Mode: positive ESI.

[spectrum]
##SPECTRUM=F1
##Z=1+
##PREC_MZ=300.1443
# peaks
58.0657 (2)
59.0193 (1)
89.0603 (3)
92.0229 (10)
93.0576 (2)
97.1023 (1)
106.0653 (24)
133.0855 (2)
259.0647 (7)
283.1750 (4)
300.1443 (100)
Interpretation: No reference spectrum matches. No confident formula. Low-mass fragments fit 106.0653 C7H8N+, 89.0603 C4H9O2+, 58.0657 C3H8N+. Retention time: 1322 s.

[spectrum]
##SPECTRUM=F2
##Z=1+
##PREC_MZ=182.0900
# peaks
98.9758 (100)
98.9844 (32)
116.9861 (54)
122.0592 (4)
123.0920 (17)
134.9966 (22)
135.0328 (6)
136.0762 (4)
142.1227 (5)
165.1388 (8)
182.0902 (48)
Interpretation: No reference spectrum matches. No confident formula. Retention time: 1324 s.

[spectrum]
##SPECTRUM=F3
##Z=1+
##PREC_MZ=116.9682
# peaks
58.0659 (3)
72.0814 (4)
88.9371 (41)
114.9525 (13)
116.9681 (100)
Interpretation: Reads as inorganic or metal-containing ion. Retention time: 1324 s.

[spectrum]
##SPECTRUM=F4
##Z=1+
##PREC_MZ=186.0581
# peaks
84.9602 (8)
88.0219 (1) "C3H6NS+ (loss of C5H6O2)"
93.0577 (4) "C6H7N+•"
102.9705 (1)
106.0654 (14) "C7H8N+ (loss of CH4O2S)"
121.9662 (1)
130.1589 (2)
168.0473 (4)
186.0580 (100) "C8H12NO2S+ (precursor)"
Interpretation: Ion formula probably C8H12NO2S+. May be an in-source fragment. Retention time: 1324 s.

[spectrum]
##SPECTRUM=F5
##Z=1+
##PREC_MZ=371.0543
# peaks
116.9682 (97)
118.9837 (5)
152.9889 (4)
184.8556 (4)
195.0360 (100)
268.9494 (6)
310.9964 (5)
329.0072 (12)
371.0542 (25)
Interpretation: Reads as metal adduct ion. Retention time: 1325 s.

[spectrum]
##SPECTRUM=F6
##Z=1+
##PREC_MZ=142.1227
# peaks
58.0659 (37) "C3H8N+ (loss of C5H8O)"
71.0611 (6)
72.0450 (4) "C3H6NO+ (loss of C5H10)"
84.0813 (100) "C5H10N+ (loss of C3H6O)"
142.1226 (59) "C8H16NO+ (precursor)"
Interpretation: Ion C8H16NO+, likely [M+H]+ of C8H15NO; structure open. Retention time: 1326 s.

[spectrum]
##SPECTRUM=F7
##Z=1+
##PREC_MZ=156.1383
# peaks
58.0659 (100) "C3H8N+ (loss of C6H10O)"
96.0812 (9) "C6H10N+ (loss of C3H8O)"
98.0968 (97) "C6H12N+ (loss of C3H6O)"
99.0807 (5) "C6H11O+ (loss of C3H7N)"
113.1077 (8)
156.1381 (62) "C9H18NO+ (precursor)"
Interpretation: Tentatively Triacetonamine, CC1(C)CC(=O)CC(C)(C)N1 (C9H17NO, [M+H]+). Retention time: 1326 s.
Chance of each structure for C9H17NO [M+H]+: Triacetonamine, CC1(C)CC(=O)CC(C)(C)N1 0.66; other 0.34

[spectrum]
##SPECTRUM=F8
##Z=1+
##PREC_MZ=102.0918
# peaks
53.0031 (28)
58.0659 (18) "C3H8N+ (loss of C2H4O)"
59.0499 (100) "C3H7O+ (loss of C2H5N)"
60.0452 (25) "C2H6NO+ (loss of C3H6)"
60.0532 (7)
60.0815 (7) "C3H10N+ (loss of C2H2O)"
61.0292 (48)
72.0814 (10) "C4H10N+ (loss of CH2O)"
74.0971 (52) "C4H12N+ (loss of CO)"
84.0812 (5) "C5H10N+ (loss of H2O)"
84.0894 (6)
102.0917 (21) "C5H12NO+ (precursor)"
Interpretation: Ion formula probably C5H12NO+. May be an in-source fragment. Retention time: 1326 s.

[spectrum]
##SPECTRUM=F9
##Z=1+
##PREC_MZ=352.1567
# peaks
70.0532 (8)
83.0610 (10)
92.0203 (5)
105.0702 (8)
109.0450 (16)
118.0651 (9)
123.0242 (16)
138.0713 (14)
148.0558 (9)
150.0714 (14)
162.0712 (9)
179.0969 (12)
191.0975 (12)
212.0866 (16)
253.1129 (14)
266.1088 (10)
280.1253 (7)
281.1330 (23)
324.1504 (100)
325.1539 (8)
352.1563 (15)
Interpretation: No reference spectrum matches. No confident formula. Low-mass fragments fit 118.0651 C8H8N+, 105.0702 C8H9+, 83.0610 C4H7N2+. Retention time: 1327 s.

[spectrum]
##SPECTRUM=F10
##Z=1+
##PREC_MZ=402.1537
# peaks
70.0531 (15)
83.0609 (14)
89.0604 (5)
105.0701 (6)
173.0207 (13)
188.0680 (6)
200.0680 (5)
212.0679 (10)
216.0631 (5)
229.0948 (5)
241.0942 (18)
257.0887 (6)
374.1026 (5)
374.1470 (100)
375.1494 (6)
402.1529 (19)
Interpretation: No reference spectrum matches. No confident formula. Low-mass fragments fit 105.0701 C8H9+, 83.0609 C4H7N2+. Retention time: 1327 s.

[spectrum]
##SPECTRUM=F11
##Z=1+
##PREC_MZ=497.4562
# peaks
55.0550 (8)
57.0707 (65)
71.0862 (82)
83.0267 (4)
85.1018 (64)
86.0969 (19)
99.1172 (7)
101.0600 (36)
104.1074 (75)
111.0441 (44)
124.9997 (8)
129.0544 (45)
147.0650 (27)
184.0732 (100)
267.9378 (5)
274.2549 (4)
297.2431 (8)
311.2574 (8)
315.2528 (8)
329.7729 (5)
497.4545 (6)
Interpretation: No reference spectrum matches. No confident formula. Low-mass fragments fit 111.0441 C6H7O2+, 104.1074 C5H14NO+, 101.0600 C5H9O2+, 99.1172 C7H15+, 86.0969 C5H12N+, 85.1018 C6H13+, 71.0862 C5H11+. Commonly read as 104.1074 (choline), though other structures fit. Retention time: 1329 s.

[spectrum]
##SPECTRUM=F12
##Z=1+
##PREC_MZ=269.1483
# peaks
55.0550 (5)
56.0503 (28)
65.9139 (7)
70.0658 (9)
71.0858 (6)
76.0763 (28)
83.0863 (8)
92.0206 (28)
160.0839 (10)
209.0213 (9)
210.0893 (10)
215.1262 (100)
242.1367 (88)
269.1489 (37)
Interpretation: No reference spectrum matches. No confident formula. Low-mass fragments fit 83.0863 C6H11+, 76.0763 C3H10NO+, 71.0858 C5H11+, 70.0658 C4H8N+. Retention time: 1330 s.

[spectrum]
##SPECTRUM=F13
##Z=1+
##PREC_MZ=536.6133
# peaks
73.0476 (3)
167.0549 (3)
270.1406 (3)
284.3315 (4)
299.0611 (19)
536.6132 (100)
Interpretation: Reads as siloxane background ion. Retention time: 1330 s.

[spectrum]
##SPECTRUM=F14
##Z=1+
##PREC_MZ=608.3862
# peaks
89.0602 (100) "C4H9O2+ (*CCOCCO)"
96.8991 (6)
133.0856 (51) "C6H13O3+ (*CCOCCOCCO)"
177.1114 (10)
373.9588 (7)
490.8534 (7)
504.5743 (7)
591.3545 (33)
596.9984 (8)
608.3812 (10) "C26H58NO14+ (precursor)"
Interpretation: [M+NH4]+ of C26H54O14, probably HO-PEG13-OH, OCCOCCOCCOCCOCCOCCOCCOCCOCCOCCOCCOCCOCCO. Likely class: Organooxygen compounds. A better scan would help confirm this. Retention time: 1332 s.
Chance of each structure for C26H54O14 [M+NH4]+: HO-PEG13-OH, OCCOCCOCCOCCOCCOCCOCCOCCOCCOCCOCCOCCOCCO 0.72; other 0.28

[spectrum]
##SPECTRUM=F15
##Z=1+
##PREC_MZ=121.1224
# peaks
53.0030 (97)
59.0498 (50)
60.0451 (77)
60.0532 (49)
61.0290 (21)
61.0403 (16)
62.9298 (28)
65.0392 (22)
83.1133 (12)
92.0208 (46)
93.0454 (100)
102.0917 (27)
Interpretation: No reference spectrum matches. No confident formula. Retention time: 1332 s.

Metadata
Organism or sample type: Homo sapiens
Acquired on: Q-Exactive MS
Study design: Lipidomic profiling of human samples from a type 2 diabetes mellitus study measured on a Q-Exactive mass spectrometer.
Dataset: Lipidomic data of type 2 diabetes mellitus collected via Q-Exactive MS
Tags: metabolomics
MassIVE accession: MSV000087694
